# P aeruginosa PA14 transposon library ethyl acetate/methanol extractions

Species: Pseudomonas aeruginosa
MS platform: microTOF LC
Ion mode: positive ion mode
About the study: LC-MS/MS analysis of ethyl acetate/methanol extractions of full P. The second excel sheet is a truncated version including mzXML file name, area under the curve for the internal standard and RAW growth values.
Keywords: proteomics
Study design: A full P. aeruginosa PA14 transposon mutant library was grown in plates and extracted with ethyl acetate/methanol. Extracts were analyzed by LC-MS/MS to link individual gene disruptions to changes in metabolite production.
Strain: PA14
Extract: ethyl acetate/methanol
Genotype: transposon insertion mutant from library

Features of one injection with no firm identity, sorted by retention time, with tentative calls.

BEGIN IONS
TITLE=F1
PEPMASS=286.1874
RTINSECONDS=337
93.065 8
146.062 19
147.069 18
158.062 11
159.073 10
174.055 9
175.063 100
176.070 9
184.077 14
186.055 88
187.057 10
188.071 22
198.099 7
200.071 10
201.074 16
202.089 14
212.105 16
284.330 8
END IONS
Likely calcium adduct ion: CaC15H29NNa+. (p = 0.79)

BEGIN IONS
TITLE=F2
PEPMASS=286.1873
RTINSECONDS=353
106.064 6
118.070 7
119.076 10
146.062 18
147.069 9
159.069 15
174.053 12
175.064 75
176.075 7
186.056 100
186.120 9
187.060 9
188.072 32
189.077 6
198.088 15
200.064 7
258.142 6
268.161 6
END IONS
Likely calcium adduct ion: CaC15H29NNa+. (p = 0.79)

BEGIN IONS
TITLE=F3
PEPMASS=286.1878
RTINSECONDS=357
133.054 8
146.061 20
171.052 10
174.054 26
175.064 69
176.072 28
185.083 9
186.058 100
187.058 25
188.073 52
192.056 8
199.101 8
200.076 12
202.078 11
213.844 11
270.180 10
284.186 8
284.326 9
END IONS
Likely calcium adduct ion: CaC17H28N+. A better scan would help confirm this. (p = 0.51)

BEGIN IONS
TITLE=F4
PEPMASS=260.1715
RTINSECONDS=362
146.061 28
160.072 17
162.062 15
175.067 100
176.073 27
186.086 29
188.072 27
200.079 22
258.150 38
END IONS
Likely calcium adduct ion: CaC15H26N+. A better scan would help confirm this. (p = 0.68)

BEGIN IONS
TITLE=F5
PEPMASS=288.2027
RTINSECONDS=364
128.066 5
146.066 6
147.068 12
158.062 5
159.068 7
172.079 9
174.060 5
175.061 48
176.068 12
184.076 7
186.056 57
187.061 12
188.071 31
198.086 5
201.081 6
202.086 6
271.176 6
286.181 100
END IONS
Likely calcium adduct ion: CaC17H30N+. (p = 0.56)

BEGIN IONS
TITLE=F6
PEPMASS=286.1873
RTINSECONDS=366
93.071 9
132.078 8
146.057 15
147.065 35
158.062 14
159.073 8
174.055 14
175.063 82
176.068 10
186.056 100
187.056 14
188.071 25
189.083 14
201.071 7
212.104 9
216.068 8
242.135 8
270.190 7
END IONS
Likely calcium adduct ion: CaC17H28N+. A better scan would help confirm this. (p = 0.65)

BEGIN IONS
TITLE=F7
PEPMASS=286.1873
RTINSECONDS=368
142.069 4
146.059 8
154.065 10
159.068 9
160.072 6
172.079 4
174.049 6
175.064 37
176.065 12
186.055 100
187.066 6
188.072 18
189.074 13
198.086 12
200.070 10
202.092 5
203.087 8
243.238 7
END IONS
Likely calcium adduct ion: CaC17H28N+. A better scan would help confirm this. (p = 0.67)

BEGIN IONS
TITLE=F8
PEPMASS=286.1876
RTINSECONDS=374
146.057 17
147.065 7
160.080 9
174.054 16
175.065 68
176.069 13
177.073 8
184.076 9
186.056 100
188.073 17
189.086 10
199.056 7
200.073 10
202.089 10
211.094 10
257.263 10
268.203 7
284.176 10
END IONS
Likely calcium adduct ion: CaC17H28N+. A better scan would help confirm this. (p = 0.62)

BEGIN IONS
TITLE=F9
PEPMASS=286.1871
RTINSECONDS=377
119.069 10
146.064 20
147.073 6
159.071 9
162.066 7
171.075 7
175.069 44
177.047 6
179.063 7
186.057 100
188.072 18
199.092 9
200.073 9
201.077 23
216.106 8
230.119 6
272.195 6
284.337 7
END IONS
Likely calcium adduct ion: CaC17H28N+. A better scan would help confirm this. (p = 0.66)

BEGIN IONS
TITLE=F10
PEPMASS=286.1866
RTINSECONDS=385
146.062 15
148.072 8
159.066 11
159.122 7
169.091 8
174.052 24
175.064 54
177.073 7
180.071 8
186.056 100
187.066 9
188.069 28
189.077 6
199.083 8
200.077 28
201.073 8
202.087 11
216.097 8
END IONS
Likely calcium adduct ion: CaC17H28N+. A better scan would help confirm this. (p = 0.65)

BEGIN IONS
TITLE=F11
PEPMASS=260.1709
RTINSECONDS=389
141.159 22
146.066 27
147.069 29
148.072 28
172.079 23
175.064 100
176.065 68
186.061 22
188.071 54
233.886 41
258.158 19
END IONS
Likely calcium adduct ion: CaC15H26N+. A better scan would help confirm this. (p = 0.67)

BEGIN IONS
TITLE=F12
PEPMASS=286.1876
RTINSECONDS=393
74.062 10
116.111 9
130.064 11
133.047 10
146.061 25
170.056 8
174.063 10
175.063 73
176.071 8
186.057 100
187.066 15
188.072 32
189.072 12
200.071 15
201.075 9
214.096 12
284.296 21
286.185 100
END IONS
Likely calcium adduct ion: CaC17H28N+. A better scan would help confirm this. (p = 0.68)

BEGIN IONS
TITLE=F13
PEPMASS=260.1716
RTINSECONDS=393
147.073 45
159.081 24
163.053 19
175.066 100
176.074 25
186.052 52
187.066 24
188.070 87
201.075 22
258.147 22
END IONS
Likely calcium adduct ion: CaC15H26N+. A better scan would help confirm this. (p = 0.72)

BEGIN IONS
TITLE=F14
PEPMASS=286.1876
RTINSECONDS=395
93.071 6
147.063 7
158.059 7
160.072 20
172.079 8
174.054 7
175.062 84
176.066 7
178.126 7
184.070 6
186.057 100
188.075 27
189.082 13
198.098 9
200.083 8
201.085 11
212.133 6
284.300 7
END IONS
Likely calcium adduct ion: CaC17H28N+. A better scan would help confirm this. (p = 0.51)

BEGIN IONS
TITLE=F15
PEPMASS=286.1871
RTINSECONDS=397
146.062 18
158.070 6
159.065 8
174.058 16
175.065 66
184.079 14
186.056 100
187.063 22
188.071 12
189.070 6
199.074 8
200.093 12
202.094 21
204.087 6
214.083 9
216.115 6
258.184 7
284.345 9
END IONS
Likely calcium adduct ion: CaC17H28N+. A better scan would help confirm this. (p = 0.67)

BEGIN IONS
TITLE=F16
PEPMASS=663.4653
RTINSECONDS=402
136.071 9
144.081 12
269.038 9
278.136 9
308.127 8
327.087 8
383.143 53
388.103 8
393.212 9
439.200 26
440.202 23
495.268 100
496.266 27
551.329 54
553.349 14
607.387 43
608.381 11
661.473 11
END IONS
[M+H]+ of C42H63O4P, probably Tris(2,4-di-tert-butylphenyl)phosphate, CC(C)(C)c1ccc(OP(=O)(Oc2ccc(C(C)(C)C)cc2C(C)(C)C)Oc2ccc(C(C)(C)C)cc2C(C)(C)C)c(C(C)(C)C)c1. Class: Organic phosphoric acids and derivatives. (p = 0.82).
Peak formulas, by exact mass: 607.387 C38H56O4P+ loss of C4H8 | 553.349 C34H50O4P+ | 551.329 C34H48O4P+ | 495.268 C30H40O4P+ | 439.200 C26H32O4P+ | 383.143 C22H24O4P+
Chance of each structure for C42H63O4P [M+H]+: Tris(2,4-di-tert-butylphenyl)phosphate, CC(C)(C)c1ccc(OP(=O)(Oc2ccc(C(C)(C)C)cc2C(C)(C)C)Oc2ccc(C(C)(C)C)cc2C(C)(C)C)c(C(C)(C)C)c1, p=82% | none of these, p=18%

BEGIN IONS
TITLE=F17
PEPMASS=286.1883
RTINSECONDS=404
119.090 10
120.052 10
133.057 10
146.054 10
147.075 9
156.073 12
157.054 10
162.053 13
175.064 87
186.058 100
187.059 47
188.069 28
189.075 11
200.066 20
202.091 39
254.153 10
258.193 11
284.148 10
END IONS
Likely calcium adduct ion: CaC15H29NNa+. (p = 0.79)

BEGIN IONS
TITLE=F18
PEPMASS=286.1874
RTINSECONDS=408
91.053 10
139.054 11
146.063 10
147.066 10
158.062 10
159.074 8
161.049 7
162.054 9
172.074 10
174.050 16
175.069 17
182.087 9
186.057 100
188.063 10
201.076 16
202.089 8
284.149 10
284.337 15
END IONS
Likely calcium adduct ion: CaC17H28N+. A better scan would help confirm this. (p = 0.66)

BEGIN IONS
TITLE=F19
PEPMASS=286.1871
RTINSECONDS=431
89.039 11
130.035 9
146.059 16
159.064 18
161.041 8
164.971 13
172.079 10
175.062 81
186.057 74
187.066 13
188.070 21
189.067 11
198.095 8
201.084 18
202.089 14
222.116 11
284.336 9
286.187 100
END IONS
Likely calcium adduct ion: CaC17H28N+. A better scan would help confirm this. (p = 0.66)

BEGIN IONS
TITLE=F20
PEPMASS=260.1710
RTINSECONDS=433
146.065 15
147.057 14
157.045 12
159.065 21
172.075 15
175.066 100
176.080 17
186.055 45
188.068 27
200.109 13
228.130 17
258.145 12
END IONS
Likely calcium adduct ion: CaC15H26N+. A better scan would help confirm this. (p = 0.70)

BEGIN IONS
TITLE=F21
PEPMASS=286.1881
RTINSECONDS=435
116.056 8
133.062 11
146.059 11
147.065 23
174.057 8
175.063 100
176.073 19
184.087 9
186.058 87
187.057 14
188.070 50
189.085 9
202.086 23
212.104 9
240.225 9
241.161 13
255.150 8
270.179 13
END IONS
Likely calcium adduct ion: CaC17H28N+. A better scan would help confirm this. (p = 0.56)

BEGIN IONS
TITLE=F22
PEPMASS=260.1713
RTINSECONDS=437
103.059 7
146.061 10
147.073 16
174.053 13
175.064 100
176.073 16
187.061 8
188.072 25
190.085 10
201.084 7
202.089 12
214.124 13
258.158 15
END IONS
Likely calcium adduct ion: CaC15H26N+. A better scan would help confirm this. (p = 0.68)

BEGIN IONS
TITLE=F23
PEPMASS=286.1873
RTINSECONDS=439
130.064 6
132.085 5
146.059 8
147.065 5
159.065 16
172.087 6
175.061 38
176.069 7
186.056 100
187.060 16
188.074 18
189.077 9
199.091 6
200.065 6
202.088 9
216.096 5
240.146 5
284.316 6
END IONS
Likely calcium adduct ion: CaC15H29NNa+. (p = 0.79)

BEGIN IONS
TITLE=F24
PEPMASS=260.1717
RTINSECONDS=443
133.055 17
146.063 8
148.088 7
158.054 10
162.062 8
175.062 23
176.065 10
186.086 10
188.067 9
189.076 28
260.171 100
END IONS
Likely calcium adduct ion: CaC15H26N+. A better scan would help confirm this. (p = 0.69)

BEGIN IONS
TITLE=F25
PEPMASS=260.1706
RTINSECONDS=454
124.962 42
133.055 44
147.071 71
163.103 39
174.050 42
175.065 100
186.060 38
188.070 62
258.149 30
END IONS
Likely calcium adduct ion: CaC15H26N+. A better scan would help confirm this. (p = 0.77)
